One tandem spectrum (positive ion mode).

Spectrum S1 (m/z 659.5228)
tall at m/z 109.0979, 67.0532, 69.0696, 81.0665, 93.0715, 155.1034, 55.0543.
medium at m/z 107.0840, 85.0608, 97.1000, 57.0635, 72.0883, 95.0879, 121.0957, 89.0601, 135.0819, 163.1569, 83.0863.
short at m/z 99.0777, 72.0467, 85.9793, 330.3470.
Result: Tentative composition C39H72NaO6+. Observed at 27.6 min.
Ranked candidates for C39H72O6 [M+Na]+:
  CCCCCCCCC=CCCCCCCCC(=O)OCC(COO)OC(=O)CCCCCCCC=CCCCCCCCC, p=16%
  not listed, p=84%
Peak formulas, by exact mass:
  55.0543: C4H7+
  67.0532: C5H7+
  69.0696: C5H9+
  83.0863: C6H11+
  97.1000: C7H13+
  155.1034: C7H16NaO2+

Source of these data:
Source: Vibrio cholerae
Acquired on: 6530A Q-TOF LC/MS
This injection: medium: Lysogeny Broth; strain: O1 El Tor A1552 smooth variant
Dataset: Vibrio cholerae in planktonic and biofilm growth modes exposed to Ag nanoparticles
Tags: vibrio cholerae, silver nanoparticles, planktonic, biofilm
Accession: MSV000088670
